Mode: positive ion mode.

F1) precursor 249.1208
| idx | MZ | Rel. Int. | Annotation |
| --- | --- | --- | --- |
| 1 | 59.0493 | 0.025 | C3H7O+ |
| 2 | 70.0651 | 0.027 | C4H8N+ |
| 3 | 83.0604 | 0.018 | C4H7N2+ |
| 4 | 86.0599 | 0.040 | C4H8NO+ |
| 5 | 89.0598 | 0.014 |  |
| 6 | 91.0542 | 0.042 | C7H7+ |
| 7 | 105.0334 | 0.017 | C7H5O+ |
| 8 | 113.0707 | 0.019 | C5H9N2O+ |
| 9 | 114.0550 | 0.029 | C5H8NO2+ |
| 10 | 115.0865 | 0.034 | C5H11N2O+ |
| 11 | 120.0806 | 0.048 | C8H10N+ |
| 12 | 129.1022 | 0.020 | C6H13N2O+ |
| 13 | 130.1059 | 0.015 |  |
| 14 | 136.0754 | 0.036 | C8H10NO+ |
| 15 | 147.0528 | 0.115 | C6H8N2NaO+ |
| 16 | 166.0474 | 0.339 | C6H9NNaO3+ |
| 17 | 205.0610 | 0.028 |  |
| 18 | 249.1212 | 1.000 | precursor |
-> Tentative composition C11H18N2NaO3+. (p = 0.84). It comes off at 2.7 min.
Chance of each structure for C11H18N2O3 [M+Na]+: pentobarbital, CCCC(C)C1(CC)C(=O)NC(=O)NC1=O 0.10 | Amobarbital, CCC1(CCC(C)C)C(=O)N=C(O)NC1=O 0.07 | none of these 0.83

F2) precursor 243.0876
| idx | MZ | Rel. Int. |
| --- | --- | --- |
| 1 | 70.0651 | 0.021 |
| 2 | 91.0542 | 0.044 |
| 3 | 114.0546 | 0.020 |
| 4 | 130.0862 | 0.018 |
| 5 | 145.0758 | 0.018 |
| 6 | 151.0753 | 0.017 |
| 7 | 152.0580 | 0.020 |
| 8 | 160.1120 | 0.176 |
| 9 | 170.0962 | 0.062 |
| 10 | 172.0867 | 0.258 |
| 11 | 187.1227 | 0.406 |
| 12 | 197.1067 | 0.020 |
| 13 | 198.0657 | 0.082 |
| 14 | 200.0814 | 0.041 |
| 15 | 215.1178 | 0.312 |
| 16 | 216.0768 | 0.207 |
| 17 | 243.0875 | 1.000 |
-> Composition C12H11N4O2+; not identified further. It comes off at 2.7 min.

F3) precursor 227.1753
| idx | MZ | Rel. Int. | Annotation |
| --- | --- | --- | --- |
| 1 | 69.0698 | 0.094 | C5H9+ |
| 2 | 72.0443 | 0.048 | C3H6NO+ |
| 3 | 86.0599 | 0.454 | C4H8NO+ |
| 4 | 86.0963 | 1.000 | C5H12N+ |
| 5 | 114.0548 | 0.044 | C5H8NO2+ |
| 6 | 114.0912 | 0.202 | C6H12NO+ |
| 7 | 115.0864 | 0.102 | C5H11N2O+ |
| 8 | 149.0960 | 0.040 | C10H13O+ |
| 9 | 154.1589 | 0.162 | C10H20N+ |
| 10 | 182.1536 | 0.164 | C11H20NO+ |
| 11 | 185.0705 | 0.061 |  |
| 12 | 191.1063 | 0.057 |  |
| 13 | 199.1801 | 0.140 | C11H23N2O+ |
| 14 | 227.1751 | 0.461 | precursor |
-> C12H23N2O2+; most likely C12H22N2O2 as [M+H]+. No structure assigned. Class: Carboxylic acids and derivatives. (p = 0.80). It comes off at 2.9 min.
Chance of each structure for C12H22N2O2 [M+H]+: Cyclo(L-leucyl-leucyl), CC(C)CC1NC(=O)C(CC(C)C)NC1=O 0.23 | cyclo(L-isoleucyl-isoleucyl), CCC(C)C1NC(=O)C(C(C)CC)NC1=O 0.06 | Cyclo-(Leu-Ile), CCC(C)C1N=C(O)C(CC(C)C)N=C1O 0.04 | none of these 0.67

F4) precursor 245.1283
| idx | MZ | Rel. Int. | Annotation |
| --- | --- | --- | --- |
| 1 | 70.0650 | 0.216 | C4H8N+ |
| 2 | 85.0759 | 0.152 | C4H9N2+ |
| 3 | 91.0541 | 0.152 | C7H7+ |
| 4 | 98.0599 | 0.053 | C5H8NO+ |
| 5 | 105.0697 | 0.078 | C8H9+ |
| 6 | 118.0410 | 0.498 | C8H6O+• |
| 7 | 120.0805 | 0.186 | C8H10N+ |
| 8 | 127.0863 | 0.042 | C6H11N2O+ |
| 9 | 151.0752 | 0.149 | C9H11O2+ |
| 10 | 154.0737 | 0.055 |  |
| 11 | 161.0596 | 0.042 | C10H9O2+ |
| 12 | 185.1069 | 0.500 | C12H13N2+ |
| 13 | 202.1096 | 0.048 |  |
| 14 | 217.1334 | 1.000 | C13H17N2O+ |
| 15 | 245.1277 | 0.542 | precursor |
-> C14H17N2O2+; most likely C14H16N2O2 as [M+H]+. No structure assigned. (p = 0.76). It comes off at 2.8 min.
Chance of each structure for C14H16N2O2 [M+H]+: cyclo(L-Phe-D-Pro), O=C1NC(Cc2ccccc2)C(=O)N2CCCC12 0.19 | none of these 0.81

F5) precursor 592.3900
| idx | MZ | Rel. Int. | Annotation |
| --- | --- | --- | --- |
| 1 | 59.0493 | 0.092 | C3H7O+ |
| 2 | 87.0440 | 0.144 | C4H7O2+ |
| 3 | 89.0596 | 1.000 | C4H9O2+ |
| 4 | 103.0753 | 0.052 | C5H11O2+ |
| 5 | 131.0700 | 0.046 | C6H11O3+ |
| 6 | 133.0857 | 0.559 | C6H13O3+ |
| 7 | 147.1015 | 0.048 | C7H15O3+ |
| 8 | 177.1118 | 0.130 | C8H17O4+ |
-> C26H58NO13+; most likely C26H54O13 as [M+NH4]+. No structure assigned. (p = 0.81). It comes off at 2.8 min.
Chance of each structure for C26H54O13 [M+NH4]+: CCOCCOCCOCCOCCOCCOCCOCCOCCOCCOCCOCCOCCO 0.16 | OCCOCCOCCOCCOCCOCCCCOCCOCCOCCOCCOCCOCCO 0.09 | none of these 0.75

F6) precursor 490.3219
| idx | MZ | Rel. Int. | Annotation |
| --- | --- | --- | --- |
| 1 | 59.0494 | 0.047 | C3H7O+ |
| 2 | 87.0440 | 0.112 | C4H7O2+ |
| 3 | 89.0597 | 1.000 | C4H9O2+ |
| 4 | 133.0857 | 0.597 | C6H13O3+ |
| 5 | 177.1119 | 0.135 | C8H17O4+ |
-> Likely COCCOCCOCCOCCOCCOCCOCCOCCOCCOCCO (C21H44O11, [M+NH4]+). Class: Organooxygen compounds. (p = 0.72). It comes off at 2.7 min.
Chance of each structure for C21H44O11 [M+NH4]+: COCCOCCOCCOCCOCCOCCOCCOCCOCCOCCO 0.72 | none of these 0.28

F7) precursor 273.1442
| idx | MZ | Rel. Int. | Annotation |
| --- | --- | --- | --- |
| 1 | 88.0392 | 0.842 | C3H6NO2+ |
| 2 | 102.0549 | 0.142 | C4H8NO2+ |
| 3 | 144.1019 | 1.000 | C7H14NO2+ |
-> Tentative composition C12H21N2O5+. (p = 0.71). It comes off at 2.8 min.

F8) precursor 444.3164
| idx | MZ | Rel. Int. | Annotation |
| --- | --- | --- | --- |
| 1 | 59.0493 | 0.828 | C3H7O+ |
| 2 | 73.0283 | 0.141 | C3H5O2+ |
| 3 | 73.0647 | 0.067 | C4H9O+ |
| 4 | 87.0440 | 0.175 | C4H7O2+ |
| 5 | 89.0596 | 1.000 | C4H9O2+ |
| 6 | 101.0597 | 0.095 | C5H9O2+ |
| 7 | 103.0753 | 0.459 | C5H11O2+ |
| 8 | 117.0544 | 0.093 | C5H9O3+ |
| 9 | 117.0908 | 0.063 | C6H13O2+ |
| 10 | 133.0857 | 0.346 | C6H13O3+ |
| 11 | 147.1014 | 0.315 | C7H15O3+ |
| 12 | 161.1170 | 0.072 | C8H17O3+ |
| 13 | 177.1117 | 0.050 | C8H17O4+ |
| 14 | 191.1275 | 0.089 | C9H19O4+ |
| 15 | 205.1436 | 0.049 | C10H21O4+ |
-> C20H46NO9+; most likely C20H42O9 as [M+NH4]+. No structure assigned. (p = 0.90). It comes off at 2.9 min.

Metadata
Source given for the study: community of bacterial strains
Mass spectrometer: Q Exactive Plus
Preparation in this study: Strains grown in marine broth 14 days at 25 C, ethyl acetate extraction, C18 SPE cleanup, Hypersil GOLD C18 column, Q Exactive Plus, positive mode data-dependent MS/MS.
This injection: extract: ethyl acetate; material: bacterial culture ethyl acetate extract; setting: sponge outer cup; method: Q Exactive Plus, C18, positive mode; medium: marine broth
Data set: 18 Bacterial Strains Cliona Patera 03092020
Tags: bacteria, marine, cliona patera
Accession: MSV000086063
